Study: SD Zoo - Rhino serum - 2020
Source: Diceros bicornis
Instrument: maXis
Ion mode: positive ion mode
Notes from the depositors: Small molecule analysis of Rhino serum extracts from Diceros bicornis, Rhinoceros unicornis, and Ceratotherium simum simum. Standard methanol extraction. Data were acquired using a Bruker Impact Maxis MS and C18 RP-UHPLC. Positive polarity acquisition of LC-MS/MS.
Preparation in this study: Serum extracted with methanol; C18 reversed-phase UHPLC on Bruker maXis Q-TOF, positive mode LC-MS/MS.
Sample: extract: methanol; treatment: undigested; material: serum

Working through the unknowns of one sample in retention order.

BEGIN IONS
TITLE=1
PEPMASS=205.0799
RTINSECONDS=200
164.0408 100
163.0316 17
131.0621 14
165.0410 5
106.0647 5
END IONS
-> C11H13N2S+; most likely C11H12N2S as [M+H]+. No structure assigned.
Candidates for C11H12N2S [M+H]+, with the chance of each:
  1-methyl-2-prop-2-enylsulfanylbenzimidazole, C=CCSc1nc2ccccc2n1C (0.21)
  not listed (0.79)
Peak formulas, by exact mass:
  m/z 106.0647 C7H8N+ (C4H5NS lost)
  m/z 163.0316 C8H7N2S+ (C3H6 lost)
  m/z 164.0408 C8H8N2S+•

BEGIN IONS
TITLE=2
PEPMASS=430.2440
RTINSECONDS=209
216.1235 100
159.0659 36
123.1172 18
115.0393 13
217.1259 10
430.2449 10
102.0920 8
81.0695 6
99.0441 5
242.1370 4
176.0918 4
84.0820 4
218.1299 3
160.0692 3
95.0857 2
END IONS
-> Likely COC(=O)CCC(=O)OCCN1C(C)(C)CC(OC(=O)CCC(=O)OC)CC1(C)C (C21H35NO8, [M+H]+). Likely class: Carboxylic acids and derivatives.
Candidates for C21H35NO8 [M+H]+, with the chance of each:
  COC(=O)CCC(=O)OCCN1C(C)(C)CC(OC(=O)CCC(=O)OC)CC1(C)C (0.78)
  not listed (0.22)
Peak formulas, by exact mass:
  m/z 81.0695 C6H9+
  m/z 84.0820 C5H10N+ tetrahydropyridinium (piperidine type)
  m/z 99.0441 C5H7O2+
  m/z 102.0920 C5H12NO+
  m/z 115.0393 C5H7O3+ (*C(=O)CCC(=O)OC)
  m/z 123.1172 C9H15+
  m/z 159.0659 C7H11O4+ (*CCOC(=O)CCC(=O)OC)
  m/z 176.0918 C7H14NO4+
  m/z 216.1235 C10H18NO4+
  m/z 430.2449 C21H36NO8+ (precursor)

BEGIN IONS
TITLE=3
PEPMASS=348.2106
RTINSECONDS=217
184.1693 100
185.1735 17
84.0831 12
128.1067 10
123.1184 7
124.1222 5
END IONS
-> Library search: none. Candidate ion formulas, none certain: C19H30N3OS+, score 0.10.

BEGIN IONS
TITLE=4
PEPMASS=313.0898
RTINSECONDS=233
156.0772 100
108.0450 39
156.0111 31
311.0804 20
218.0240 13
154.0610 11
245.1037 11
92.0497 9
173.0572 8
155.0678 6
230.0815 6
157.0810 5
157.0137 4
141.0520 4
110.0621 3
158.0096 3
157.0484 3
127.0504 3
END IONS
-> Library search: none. No confident formula. Fragments with one fitting formula: 108.0450 C6H6NO+, 92.0497 C6H6N+.

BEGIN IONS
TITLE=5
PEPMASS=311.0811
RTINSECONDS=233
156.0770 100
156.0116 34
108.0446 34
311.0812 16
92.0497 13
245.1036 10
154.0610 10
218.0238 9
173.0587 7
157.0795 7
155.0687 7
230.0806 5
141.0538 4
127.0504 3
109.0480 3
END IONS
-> Likely Sulfadimethoxine, COc1cc(NS(=O)(=O)c2ccc(N)cc2)nc(OC)n1 (C12H14N4O4S, [M+H]+).
Candidates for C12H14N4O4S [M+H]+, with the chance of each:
  Sulfadimethoxine, COc1cc(NS(=O)(=O)c2ccc(N)cc2)nc(OC)n1 (0.79)
  sulphamoprine, COc1cc(OC)nc(NS(=O)(=O)c2ccc(N)cc2)n1 (0.09)
  Sulfadoxine, COc1ncnc(NS(=O)(=O)c2ccc(N)cc2)c1OC (0.05)
  not listed (0.07)
Peak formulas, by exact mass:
  m/z 92.0497 C6H6N+ (*c1ccc(N)cc1)
  m/z 108.0446 C6H6NO+
  m/z 154.0610 C6H8N3O2+ (*Nc1cc(OC)nc(OC)n1)
  m/z 156.0116 C6H6NO2S+ (*S(=O)(=O)c1ccc(N)cc1)
  m/z 156.0770 C6H10N3O2+ (*Nc1cc(OC)nc(OC)n1)
  m/z 218.0238 C6H8N3O4S+ (*S(=O)(=O)Nc1cc(OC)nc(OC)n1)
  m/z 245.1036 C12H13N4O2+ (H2O2S lost)
  m/z 311.0812 C12H15N4O4S+ (precursor)

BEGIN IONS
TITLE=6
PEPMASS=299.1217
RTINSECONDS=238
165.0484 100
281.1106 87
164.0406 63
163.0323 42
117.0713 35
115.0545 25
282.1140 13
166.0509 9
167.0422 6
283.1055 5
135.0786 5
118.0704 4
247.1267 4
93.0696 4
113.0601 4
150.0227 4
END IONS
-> Tentatively Cc1ccc2nc(SCC(C)(O)c3ccccc3)[nH]c2c1 (C17H18N2OS, [M+H]+).
Candidates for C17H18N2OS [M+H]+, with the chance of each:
  Cc1ccc2nc(SCC(C)(O)c3ccccc3)[nH]c2c1 (0.64)
  not listed (0.36)
Peak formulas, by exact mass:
  m/z 115.0545 C9H7+ (C8H12N2OS lost)
  m/z 163.0323 C8H7N2S+ (C9H12O lost)
  m/z 164.0406 C8H8N2S+•
  m/z 165.0484 C8H9N2S+ (C9H10O lost)
  m/z 281.1106 C17H17N2S+ (H2O lost)

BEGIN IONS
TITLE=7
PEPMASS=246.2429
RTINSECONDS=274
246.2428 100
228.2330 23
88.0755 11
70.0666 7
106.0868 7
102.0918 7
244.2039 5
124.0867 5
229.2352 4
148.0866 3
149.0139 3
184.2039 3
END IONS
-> Composition C14H32NO2+; not identified further. This scan alone may not settle the call.
Peak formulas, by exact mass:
  m/z 228.2330 C14H30NO+ (H2O lost)
  m/z 246.2428 C14H32NO2+ (precursor)

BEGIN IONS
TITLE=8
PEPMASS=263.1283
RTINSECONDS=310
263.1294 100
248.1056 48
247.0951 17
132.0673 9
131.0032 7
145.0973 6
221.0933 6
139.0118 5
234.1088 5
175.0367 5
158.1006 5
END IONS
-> Ion formula probably C15H19O4+. This scan alone may not settle the call.
Peak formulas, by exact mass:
  m/z 247.0951 C14H15O4+ (CH4 lost)
  m/z 248.1056 C14H16O4+•
  m/z 263.1294 C15H19O4+ (precursor)

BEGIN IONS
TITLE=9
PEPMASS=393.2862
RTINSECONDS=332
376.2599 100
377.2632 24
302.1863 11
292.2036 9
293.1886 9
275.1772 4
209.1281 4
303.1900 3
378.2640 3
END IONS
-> Tentatively CC(C)(C)C(=O)Nc1cc(NC(=O)C(C)(C)C)cc(NC(=O)C(C)(C)C)c1 (C21H33N3O3, [M+NH4]+). Likely class: Benzene and substituted derivatives.
Candidates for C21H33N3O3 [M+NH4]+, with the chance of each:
  CC(C)(C)C(=O)Nc1cc(NC(=O)C(C)(C)C)cc(NC(=O)C(C)(C)C)c1 (0.67)
  N-[3,5-bis(2-methylbutanoylamino)phenyl]-2-methylbutanamide, CCC(C)C(=O)Nc1cc(NC(=O)C(C)CC)cc(NC(=O)C(C)CC)c1 (0.05)
  not listed (0.28)
Peak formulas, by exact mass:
  m/z 275.1772 C16H23N2O2+ (C5H14N2O lost)
  m/z 302.1863 C19H26O3+•
  m/z 376.2599 C21H34N3O3+ (NH3 lost)

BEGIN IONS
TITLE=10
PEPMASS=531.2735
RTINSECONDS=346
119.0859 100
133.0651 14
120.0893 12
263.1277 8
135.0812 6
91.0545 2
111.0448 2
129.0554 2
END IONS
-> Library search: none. Candidate ion formulas, none certain: C25H43N2O8S+, score 0.09. Fragments with one fitting formula: 135.0812 C9H11O+, 119.0859 C9H11+.

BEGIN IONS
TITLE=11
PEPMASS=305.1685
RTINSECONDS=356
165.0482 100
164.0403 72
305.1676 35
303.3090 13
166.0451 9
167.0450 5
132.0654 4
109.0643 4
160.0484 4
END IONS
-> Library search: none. Candidate ion formulas, none certain: C17H25N2OS+, score 0.32.

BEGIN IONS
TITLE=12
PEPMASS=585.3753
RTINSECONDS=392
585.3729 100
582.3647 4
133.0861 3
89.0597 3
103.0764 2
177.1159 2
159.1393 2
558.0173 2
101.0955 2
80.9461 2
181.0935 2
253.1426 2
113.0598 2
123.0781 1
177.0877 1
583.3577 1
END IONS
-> Ion formula probably C28H58O10P+. This scan alone may not settle the call.

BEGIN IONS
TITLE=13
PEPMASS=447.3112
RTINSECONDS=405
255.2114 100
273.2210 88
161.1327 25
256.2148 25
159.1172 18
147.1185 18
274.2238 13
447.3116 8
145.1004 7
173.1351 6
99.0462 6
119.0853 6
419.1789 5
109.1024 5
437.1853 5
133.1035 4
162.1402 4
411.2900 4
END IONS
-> C27H43O5+; most likely C27H42O5 as [M+H]+. No structure assigned. This scan alone may not settle the call.
Candidates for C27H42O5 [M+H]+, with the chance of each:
  CC1COC2(OC3CC4C5CCC6CC(O)CCC6(C)C5CCC4(C)C3C2C)C(O)C1=O (0.09)
  CC1C2C(CC3C4CCC5CC(O)CCC5(C)C4CCC32C)OC12CCC(C(=O)O)CO2 (in silico) (0.06)
  not listed (0.85)
Peak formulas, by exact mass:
  m/z 119.0853 C9H11+
  m/z 145.1004 C11H13+
  m/z 159.1172 C12H15+
  m/z 161.1327 C12H17+
  m/z 255.2114 C19H27+ (C8H16O5 lost)
  m/z 273.2210 C19H29O+ (C8H14O4 lost)

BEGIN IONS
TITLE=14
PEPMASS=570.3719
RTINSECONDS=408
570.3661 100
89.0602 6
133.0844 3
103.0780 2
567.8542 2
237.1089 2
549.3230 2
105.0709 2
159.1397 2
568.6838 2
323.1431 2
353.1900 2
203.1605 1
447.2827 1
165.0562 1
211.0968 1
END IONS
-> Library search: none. No confident formula. Fragments with one fitting formula: 105.0709 C8H9+, 89.0602 C4H9O2+.

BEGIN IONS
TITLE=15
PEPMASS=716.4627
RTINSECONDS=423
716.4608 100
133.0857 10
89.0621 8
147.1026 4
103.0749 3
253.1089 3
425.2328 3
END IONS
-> Tentatively CCCCCCCCC=CCCCCCCCCOCCOCCOCCOCCOCCOCCOCCOC(=O)CS(=O)(=O)O or a related isomer (C34H66O12S, [M+NH4]+).
Candidates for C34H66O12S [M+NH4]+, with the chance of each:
  CCCCCCCCC=CCCCCCCCCOCCOCCOCCOCCOCCOCCOCCOC(=O)CS(=O)(=O)O (0.61)
  not listed (0.39)
Peak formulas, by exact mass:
  m/z 103.0749 C5H11O2+
  m/z 133.0857 C6H13O3+
  m/z 147.1026 C7H15O3+
  m/z 253.1089 C13H17O5+
  m/z 716.4608 C34H70NO12S+ (precursor)
